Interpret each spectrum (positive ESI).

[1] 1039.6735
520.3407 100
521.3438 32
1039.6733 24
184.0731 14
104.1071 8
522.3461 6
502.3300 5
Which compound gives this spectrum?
Best ion formula, uncertain: C52H101N2O14P2+. Much of the strong signal is not assigned to this ion. Retention 410 s.

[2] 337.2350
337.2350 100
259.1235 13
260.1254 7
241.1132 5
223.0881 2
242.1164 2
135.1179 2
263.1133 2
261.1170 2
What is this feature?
Best ion formula, uncertain: C18H34NaO4+. A better scan would help confirm this. Retention 381 s.

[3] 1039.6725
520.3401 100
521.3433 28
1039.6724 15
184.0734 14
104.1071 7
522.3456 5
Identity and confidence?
Best ion formula, uncertain: C52H101N2O14P2+. Much of the strong signal is not assigned to this ion. Retention 411 s.

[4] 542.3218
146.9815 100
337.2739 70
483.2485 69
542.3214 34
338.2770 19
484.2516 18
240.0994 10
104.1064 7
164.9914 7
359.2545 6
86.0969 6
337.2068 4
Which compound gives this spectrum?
C26H50NNaO7P+; most likely C26H50NO7P as [M+Na]+. No structure assigned. Class: Glycerophospholipids. Retention 404 s.
Peaks: m/z 86.0969 C5H12N+; m/z 104.1064 C5H14NO+; m/z 146.9815 C2H5NaO4P+; m/z 164.9914 C2H7NaO5P+; m/z 337.2739 C21H37O3+; m/z 359.2545 C21H36NaO3+; m/z 483.2485 C23H41NaO7P+ (C3H9N lost)

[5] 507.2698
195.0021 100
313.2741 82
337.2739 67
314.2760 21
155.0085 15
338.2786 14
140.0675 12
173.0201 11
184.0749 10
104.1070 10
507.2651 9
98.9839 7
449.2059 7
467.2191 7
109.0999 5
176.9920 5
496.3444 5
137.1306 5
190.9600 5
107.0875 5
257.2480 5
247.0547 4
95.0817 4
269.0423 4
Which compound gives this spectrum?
Likely the lipid LPG 16:0 (C22H45O9P, [M+Na]+). Retention 420 s.
Peaks: m/z 176.9920 C3H7NaO5P+; m/z 195.0021 C3H9NaO6P+; m/z 257.2480 C16H33O2+; m/z 313.2741 C19H37O3+; m/z 337.2739 C21H37O3+; m/z 507.2651 C22H45NaO9P+ precursor

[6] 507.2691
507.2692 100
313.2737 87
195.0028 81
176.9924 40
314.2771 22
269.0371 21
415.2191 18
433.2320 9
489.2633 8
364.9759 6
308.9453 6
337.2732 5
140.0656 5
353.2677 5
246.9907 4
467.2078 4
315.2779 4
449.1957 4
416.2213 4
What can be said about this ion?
Likely the lipid LPG 16:0 (C22H45O9P, [M+Na]+). Retention 427 s.
Peaks: m/z 176.9924 C3H7NaO5P+; m/z 195.0028 C3H9NaO6P+; m/z 313.2737 C19H37O3+; m/z 337.2732 C21H37O3+; m/z 353.2677 C21H37O4+; m/z 433.2320 C19H39NaO7P+ (C3H6O2 lost); m/z 507.2692 C22H45NaO9P+ precursor

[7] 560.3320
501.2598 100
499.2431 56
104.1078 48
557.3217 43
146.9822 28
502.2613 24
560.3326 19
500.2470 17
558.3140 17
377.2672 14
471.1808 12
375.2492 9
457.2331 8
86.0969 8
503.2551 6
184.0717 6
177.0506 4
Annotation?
Likely the lipid LPC 18:1;O (C26H52NO8P, [M+Na]+). This ion alone may not settle the call. Retention 352 s.
Peaks: m/z 86.0969 C5H12N+; m/z 104.1078 C5H14NO+; m/z 146.9822 C2H5NaO4P+; m/z 377.2672 C21H38NaO4+; m/z 457.2331 C21H39NaO7P+; m/z 501.2598 C23H43NaO8P+ (C3H9N lost); m/z 560.3326 C26H52NNaO8P+ precursor

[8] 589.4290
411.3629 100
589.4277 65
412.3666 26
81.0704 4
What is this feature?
Best ion formula, uncertain: C30H62NaO9+. This ion alone may not settle the call. Retention 512 s.

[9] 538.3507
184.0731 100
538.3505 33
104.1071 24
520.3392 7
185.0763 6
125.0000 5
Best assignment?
Likely the lipid LPC 18:1;O (C26H52NO8P, [M+H]+). Retention 354 s.
Peaks: m/z 104.1071 C5H14NO+; m/z 125.0000 C2H6O4P+; m/z 184.0731 C5H15NO4P+; m/z 520.3392 C26H51NO7P+ (H2O lost); m/z 538.3505 C26H53NO8P+ precursor

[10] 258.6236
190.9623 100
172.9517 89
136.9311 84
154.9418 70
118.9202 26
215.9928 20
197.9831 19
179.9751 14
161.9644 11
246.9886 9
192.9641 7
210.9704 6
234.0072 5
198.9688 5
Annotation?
Likely inorganic or metal-containing ion. Retention 393 s.

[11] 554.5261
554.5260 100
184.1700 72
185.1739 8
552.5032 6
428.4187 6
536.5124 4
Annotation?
Tentative formulas, best first: C33H68N3O3+, score 0.17. Retention 507 s.

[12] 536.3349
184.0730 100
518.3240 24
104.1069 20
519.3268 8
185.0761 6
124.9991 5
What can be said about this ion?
C26H51NO8P+; most likely C26H50NO8P as [M+H]+. No structure assigned. Class: Glycerophospholipids. Retention 348 s.
Peaks: m/z 104.1069 C5H14NO+; m/z 124.9991 C2H6O4P+; m/z 184.0730 C5H15NO4P+; m/z 518.3240 C26H49NO7P+ (H2O lost)

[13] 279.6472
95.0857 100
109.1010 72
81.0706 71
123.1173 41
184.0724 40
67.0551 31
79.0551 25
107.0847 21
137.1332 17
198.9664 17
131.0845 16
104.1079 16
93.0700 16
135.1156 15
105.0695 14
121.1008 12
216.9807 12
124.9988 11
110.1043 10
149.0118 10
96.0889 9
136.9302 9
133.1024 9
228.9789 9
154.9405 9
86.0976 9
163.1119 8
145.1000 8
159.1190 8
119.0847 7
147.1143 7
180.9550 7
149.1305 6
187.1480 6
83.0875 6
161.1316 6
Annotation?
Likely inorganic or metal-containing ion. A better scan would help confirm this. Retention 414 s.

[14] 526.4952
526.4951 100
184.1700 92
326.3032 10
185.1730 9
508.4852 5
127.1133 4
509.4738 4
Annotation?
Tentative formulas, best first: C31H64N3O3+, score 0.16. Retention 470 s.

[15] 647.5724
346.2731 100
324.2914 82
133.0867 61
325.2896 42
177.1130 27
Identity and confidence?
Best ion formula, uncertain: C40H75N2O4+. Retention 466 s.
Peaks: m/z 325.2896 C24H37+; m/z 346.2731 C22H36NO2+

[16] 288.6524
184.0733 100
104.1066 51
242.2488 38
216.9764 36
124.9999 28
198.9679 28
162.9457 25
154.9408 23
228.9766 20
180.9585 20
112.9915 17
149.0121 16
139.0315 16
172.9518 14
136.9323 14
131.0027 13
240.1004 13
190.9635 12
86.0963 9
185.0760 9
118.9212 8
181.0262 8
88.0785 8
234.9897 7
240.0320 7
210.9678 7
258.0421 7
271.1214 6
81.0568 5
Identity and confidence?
By mass alone: 86.0963 C5H12N+. Retention 351 s.

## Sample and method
Source given for the study: food metagenome
Mass spectrometer: maXis
Material: food and beverage
Extract: ethanol
Method: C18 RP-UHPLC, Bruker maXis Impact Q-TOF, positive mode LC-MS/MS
Title: Global Foodomics dataset 3500
Tags: food
